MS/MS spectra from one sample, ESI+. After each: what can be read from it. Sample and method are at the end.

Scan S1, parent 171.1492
strong (>30%): 70.065 [C4H8N+] 72.045 [C3H6NO+ loss of C6H13N] 72.081 [C4H10N+ loss of C5H9NO] 84.081 [C5H10N+ loss of C4H9NO] 86.096 [C5H12N+ loss of C4H7NO] 89.071 [C3H9N2O+ loss of C6H10] 128.951 146.962 148.977 171.149 [C9H19N2O+ precursor]
medium (5-30%): 110.071 116.071 123.946 150.014
Best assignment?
Ion C9H19N2O+, likely [M+H]+ of C9H18N2O; structure open. Estimated probability 0.83. Elutes at 51 s.

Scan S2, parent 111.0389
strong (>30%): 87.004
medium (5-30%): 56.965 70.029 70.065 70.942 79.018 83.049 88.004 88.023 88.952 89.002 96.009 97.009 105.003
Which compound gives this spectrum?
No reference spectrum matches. No confident formula. Elutes at 52 s.

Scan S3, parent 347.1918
strong (>30%): 60.045 [C2H6NO+] 72.081 [C4H10N+] 74.060 [C3H8NO+] 86.097 [C5H12N+] 132.102 [C6H14NO2+] 171.077 [C7H11N2O3+] 173.129 [C8H17N2O2+] 189.087 [C7H13N2O4+] 217.082 [C8H13N2O5+]
medium (5-30%): 84.081 [C5H10N+] 126.055 [C6H8NO2+] 147.113 [C6H15N2O2+] 185.165 [C10H21N2O+] 216.098 [C8H14N3O4+]
What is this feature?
Ion C14H27N4O6+, likely [M+H]+ of C14H26N4O6; structure open. Estimated probability 0.85. Elutes at 54 s.

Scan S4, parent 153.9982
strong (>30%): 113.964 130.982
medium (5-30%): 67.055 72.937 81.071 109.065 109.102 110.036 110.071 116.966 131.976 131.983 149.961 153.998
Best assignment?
Reads as inorganic or metal-containing ion. Estimated probability 0.80. Elutes at 54 s.

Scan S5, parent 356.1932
strong (>30%): 70.065 [C4H8N+] 86.097 [C5H12N+] 110.071 [C5H8N3+]
medium (5-30%): 72.081 [C4H10N+] 84.081 [C5H10N+] 116.071 [C5H10NO2+] 131.120 178.134 [C10H16N3+] 179.034 223.155 242.150 [C11H20N3O3+] 245.113 [C10H17N2O5+] 251.150 [C12H19N4O2+] 356.192 [C15H26N5O5+ precursor]
What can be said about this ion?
[M+H]+ of C15H25N5O5; a weak lead is CCC(C)C(NC(=O)C(N)Cc1cnc[nH]1)C(=O)NC(CO)C(=O)O or something close to it. Estimated probability 0.50. Elutes at 55 s.

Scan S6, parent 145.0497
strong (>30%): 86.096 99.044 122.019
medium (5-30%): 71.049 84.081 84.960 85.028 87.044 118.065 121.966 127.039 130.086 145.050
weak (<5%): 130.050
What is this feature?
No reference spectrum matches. No confident formula. Losses from the precursor: CH2O2 to 99.044, C2H2O3 to 71.049. Fragments with one fitting formula: 87.044 C4H7O2+, 85.028 C4H5O2+. Elutes at 57 s.

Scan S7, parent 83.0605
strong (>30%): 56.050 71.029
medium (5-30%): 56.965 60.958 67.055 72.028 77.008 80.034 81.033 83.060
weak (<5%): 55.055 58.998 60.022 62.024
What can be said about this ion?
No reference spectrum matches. No confident formula. Losses from the precursor: HCN to 56.050. Fragments with one fitting formula: 56.050 C3H6N+. Elutes at 58 s.

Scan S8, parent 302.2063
strong (>30%): 72.081 [C4H10N+] 86.096 [C5H12N+] 159.113 [C7H15N2O2+] 185.165 [C10H21N2O+]
medium (5-30%): 70.065 [C4H8N+] 102.091 [C5H12NO+] 116.071 [C5H10NO2+] 132.102 [C6H14NO2+] 145.097 [C6H13N2O2+] 173.092 [C7H13N2O3+] 186.168 187.108 [C8H15N2O3+] 203.139 [C9H19N2O3+ loss of C5H9NO] 213.160 [C11H21N2O2+ loss of C3H7NO2]
Best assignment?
[M+H]+ of C14H27N3O4; a weak lead is Val-Ala-Ile, CCC(C)C(NC(=O)C(C)NC(=O)C(N)C(C)C)C(=O)O or something close to it. Estimated probability 0.51. Elutes at 59 s.

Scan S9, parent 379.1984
strong (>30%): 70.065 [C4H8N+] 72.081 [C4H10N+] 86.097 [C5H12N+] 116.071 [C5H10NO2+] 120.081 [C8H10N+] 136.076 [C8H10NO+] 217.122 [C14H17O2+] 219.150 [C13H19N2O+] 379.200 [C18H27N4O5+ precursor]
medium (5-30%): 84.082 [C5H10N+] 133.061 [C4H9N2O3+] 237.123 [C12H17N2O3+] 247.147 333.198
Identity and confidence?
[M+H]+ of C18H26N4O5; a weak lead is Val-Phe-Asn, CC(C)C(N)C(=O)NC(Cc1ccccc1)C(=O)NC(CC(N)=O)C(=O)O or something close to it. Estimated probability 0.52. Elutes at 60 s.
Chance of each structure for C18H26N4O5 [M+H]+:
- Val-Phe-Asn, CC(C)C(N)C(=O)NC(Cc1ccccc1)C(=O)NC(CC(N)=O)C(=O)O, p=0.41
- Phe-Val-Asn, CC(C)C(NC(=O)C(N)Cc1ccccc1)C(=O)NC(CC(N)=O)C(=O)O, p=0.11
- something else, p=0.48

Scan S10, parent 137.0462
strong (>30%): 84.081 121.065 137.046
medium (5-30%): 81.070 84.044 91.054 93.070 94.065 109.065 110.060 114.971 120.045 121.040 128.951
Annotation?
Tentative composition C5H5N4O+. A better scan would help confirm this. Elutes at 60 s.

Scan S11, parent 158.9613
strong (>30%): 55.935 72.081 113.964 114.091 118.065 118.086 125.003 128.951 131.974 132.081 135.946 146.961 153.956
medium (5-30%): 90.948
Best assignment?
Reads as iron adduct ion (FeC3H5NO3+). Estimated probability 0.97. Elutes at 61 s.

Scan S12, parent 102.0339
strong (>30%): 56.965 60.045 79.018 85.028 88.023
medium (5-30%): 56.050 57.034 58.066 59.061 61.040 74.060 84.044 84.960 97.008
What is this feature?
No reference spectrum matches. No confident formula. Elutes at 61 s.

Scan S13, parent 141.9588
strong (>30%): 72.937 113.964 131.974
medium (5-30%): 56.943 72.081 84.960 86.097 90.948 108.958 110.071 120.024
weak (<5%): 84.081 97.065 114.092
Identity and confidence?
Reads as inorganic or metal-containing ion. Estimated probability 0.80. Elutes at 61 s.

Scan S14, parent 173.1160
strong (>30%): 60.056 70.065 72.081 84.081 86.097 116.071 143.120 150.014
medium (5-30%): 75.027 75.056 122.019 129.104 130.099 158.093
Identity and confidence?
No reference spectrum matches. No confident formula. Fragments with one fitting formula: 116.071 C5H10NO2+. Elutes at 62 s.

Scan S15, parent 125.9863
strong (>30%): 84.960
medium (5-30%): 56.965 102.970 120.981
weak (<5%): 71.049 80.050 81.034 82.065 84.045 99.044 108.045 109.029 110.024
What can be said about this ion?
Reads as calcium adduct ion (CaC3H4NO2+). Estimated probability 0.65. Elutes at 62 s.

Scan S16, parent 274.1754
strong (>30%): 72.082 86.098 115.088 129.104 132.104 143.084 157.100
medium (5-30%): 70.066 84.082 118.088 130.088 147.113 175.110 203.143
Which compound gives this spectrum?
Tentative composition C12H24N3O4+. This ion alone may not settle the call. Some main peaks are unassigned, so the spectrum may be mixed. Elutes at 62 s.

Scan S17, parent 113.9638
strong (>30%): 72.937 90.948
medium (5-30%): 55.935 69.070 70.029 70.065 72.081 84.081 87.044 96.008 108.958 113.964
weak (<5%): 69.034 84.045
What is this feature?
Reads as iron adduct ion (FeC2H4NO+). Estimated probability 0.97. Elutes at 63 s.

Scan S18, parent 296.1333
strong (>30%): 136.062 [C5H6N5+] 164.093 [C7H10N5+]
medium (5-30%): 86.097 [C5H12N+] 165.097 296.133 [C12H18N5O4+ precursor]
weak (<5%): 61.011 70.065 84.081 [C5H10N+] 120.081 122.071 [C6H8N3+] 132.081 145.032 250.106 262.106
Best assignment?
[M+H]+ of C12H17N5O4; a weak lead is N6,N6-Dimethyladenosine, CN(C)c1ncnc2c1ncn2C1OC(CO)C(O)C1O or something close to it. Estimated probability 0.65. Elutes at 64 s.
Chance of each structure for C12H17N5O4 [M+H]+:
- n6-ethyladenosine, CCNc1ncnc2c1ncn2C1OC(CO)C(O)C1O, p=0.30
- N6,N6-Dimethyladenosine, CN(C)c1ncnc2c1ncn2C1OC(CO)C(O)C1O, p=0.07
- something else, p=0.63

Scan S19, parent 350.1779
strong (>30%): 120.081 [C8H10N+] 350.181 [C15H28NO8+ precursor]
medium (5-30%): 70.065 [C4H8N+] 72.081 [C4H10N+] 75.056 86.097 [C5H12N+] 116.071 [C5H10NO2+] 136.076 [C8H10NO+] 148.060 [C5H10NO4+] 148.135 177.102 186.088 290.160 [C13H24NO6+ loss of C2H4O2] 304.174 [C14H26NO6+ loss of CH2O2]
What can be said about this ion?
Tentative composition C15H28NO8+. A better scan would help confirm this. Estimated probability 0.58. Elutes at 64 s.

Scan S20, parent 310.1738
strong (>30%): 70.065 [C4H8N+] 84.081 [C5H10N+] 86.096 [C5H12N+] 120.081 [C8H10N+] 166.086 [C9H12NO2+] 310.174 [C13H25N3NaO4+ precursor]
medium (5-30%): 60.045 [C2H6NO+] 72.081 [C4H10N+] 99.056 [C4H7N2O+] 117.067 129.102 [C6H13N2O+] 145.062 [C8H10NaO+] 169.134 [C9H17N2O+] 294.133
Which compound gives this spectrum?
Tentative composition C13H25N3NaO4+. A better scan would help confirm this. Estimated probability 0.72. Elutes at 65 s.

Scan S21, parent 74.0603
strong (>30%): 56.050 [C3H6N+ loss of H2O] 57.034 [C3H5O+ loss of NH3] 74.060 [C3H8NO+ precursor]
medium (5-30%): 55.055 56.965 58.029 [C2H4NO+ loss of CH4] 58.066 59.521 68.527 71.029
weak (<5%): 58.999 60.520 71.530 72.028
Which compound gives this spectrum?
The ion is C3H8NO+. May be an in-source fragment. Estimated probability 1.00. Elutes at 65 s.

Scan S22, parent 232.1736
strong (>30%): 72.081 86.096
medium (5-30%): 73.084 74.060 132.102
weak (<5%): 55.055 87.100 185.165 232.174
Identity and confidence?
[M+H]+ of C11H22N2O3; a weak lead is H-Ile-Val-OH, CCC(C)C(N)C(=O)NC(C(=O)O)C(C)C or something close to it. The selected precursor is its M+1 isotope peak. Estimated probability 0.64. Elutes at 66 s.

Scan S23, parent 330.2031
strong (>30%): 70.065 [C4H8N+] 72.081 [C4H10N+] 86.096 [C5H12N+] 217.118 [C9H17N2O4+]
medium (5-30%): 102.055 [C4H8NO2+] 116.071 [C5H10NO2+] 132.102 [C6H14NO2+] 155.082 [C7H11N2O2+] 173.092 [C7H13N2O3+] 185.165 [C10H21N2O+] 186.124 [C8H16N3O2+] 199.181 [C11H23N2O+] 201.087 [C8H13N2O4+] 227.175 [C12H23N2O2+]
What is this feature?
Ion C15H28N3O5+, likely [M+H]+ of C15H27N3O5; structure open. Estimated probability 0.85. Elutes at 68 s.

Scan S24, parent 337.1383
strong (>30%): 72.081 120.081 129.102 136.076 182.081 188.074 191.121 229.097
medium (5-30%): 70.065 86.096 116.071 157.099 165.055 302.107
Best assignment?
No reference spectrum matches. No confident formula. Fragments with one fitting formula: 120.081 C8H10N+, 116.071 C5H10NO2+, 86.096 C5H12N+, 72.081 C4H10N+, 70.065 C4H8N+. Elutes at 68 s.

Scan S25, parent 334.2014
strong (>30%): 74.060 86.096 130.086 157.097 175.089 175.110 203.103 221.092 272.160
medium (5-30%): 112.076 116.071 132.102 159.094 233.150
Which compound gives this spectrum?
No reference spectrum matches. No confident formula. Fragments with one fitting formula: 116.071 C5H10NO2+, 86.096 C5H12N+, 74.060 C3H8NO+. Elutes at 70 s.

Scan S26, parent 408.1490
strong (>30%): 151.039 [C8H7O3+] 179.034 [C9H7O4+]
medium (5-30%): 86.097 [C5H12N+] 134.060 [C8H8NO+] 136.076 [C8H10NO+] 150.055 [C8H8NO2+] 178.050 [C9H8NO3+] 180.037 182.045 [C8H8NO4+] 188.071 [C11H10NO2+] 196.061 [C9H10NO4+] 238.071 249.164 358.113 [C15H20NO9+ loss of CH6O2]
What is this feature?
Ion C16H26NO11+, likely [M+H]+ of C16H25NO11; structure open. Class: Organooxygen compounds. Estimated probability 0.87. Elutes at 71 s.
Chance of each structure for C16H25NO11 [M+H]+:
- COC1(C(=O)O)CC(O)C(NC(C)=O)C(C(OC(C)=O)C(O)COC(C)=O)O1 (in silico), p=0.08
- COC1(C(=O)O)CC(OC(C)=O)C(NC(C)=O)C(C(O)C(O)COC(C)=O)O1, p=0.04
- something else, p=0.88

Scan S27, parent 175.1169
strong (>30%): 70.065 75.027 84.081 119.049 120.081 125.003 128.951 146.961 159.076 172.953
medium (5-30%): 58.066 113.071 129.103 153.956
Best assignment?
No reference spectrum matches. No confident formula. Elutes at 72 s.

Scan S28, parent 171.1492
strong (>30%): 72.045 [C3H6NO+ loss of C6H13N] 86.096 [C5H12N+ loss of C4H7NO] 89.071 [C3H9N2O+ loss of C6H10] 148.977 171.149 [C9H19N2O+ precursor]
medium (5-30%): 70.065 [C4H8N+] 72.081 [C4H10N+ loss of C5H9NO] 83.086 [C6H11+ loss of C3H8N2O] 84.081 [C5H10N+ loss of C4H9NO] 122.019 125.963 130.967 143.118 [C7H15N2O+ loss of C2H4] 150.014
What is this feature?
Ion C9H19N2O+, likely [M+H]+ of C9H18N2O; structure open. Estimated probability 0.76. Elutes at 72 s.

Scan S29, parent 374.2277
strong (>30%): 86.096 [C5H12N+] 199.181 [C11H23N2O+]
medium (5-30%): 70.065 [C4H8N+] 72.081 [C4H10N+] 87.101 110.071 [C5H8N3+] 130.052 143.118 [C7H15N2O+] 147.077 [C5H11N2O3+] 151.039 [C8H7O3+] 179.037 189.127 [C13H17O+] 200.184 227.176 [C12H23N2O2+]
Best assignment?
Ion C17H32N3O6+, likely [M+H]+ of C17H31N3O6; structure open. Estimated probability 0.98. Elutes at 72 s.
Chance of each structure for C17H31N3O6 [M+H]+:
- Leu-Leu-Glu, CC(C)CC(N)C(=O)NC(CC(C)C)C(=O)NC(CCC(=O)O)C(=O)O, p=0.11
- Ile-Leu-Glu, CCC(C)C(N)C(=O)NC(CC(C)C)C(=O)NC(CCC(=O)O)C(=O)O, p=0.06
- Ile-Ile-Glu, CCC(C)C(N)C(=O)NC(C(=O)NC(CCC(=O)O)C(=O)O)C(C)CC, p=0.04
- something else, p=0.79

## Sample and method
Source: Mus musculus
MS platform: Q-Exactive
Preparation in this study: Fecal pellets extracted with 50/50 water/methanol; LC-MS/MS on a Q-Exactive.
Run details: genotype: LDLR knockout; dose: 8 weeks; cage: 4; material: feces; time: collection 9; medium: high-fat diet; treatment: room air control; setting: On counter; extract: 50/50 water/methanol; latitude and longitude as deposited: 32.84 N, 117.26 W
Dataset: Mouse Fecal Metabolites
Tags: Mouse, Fecal, Feces
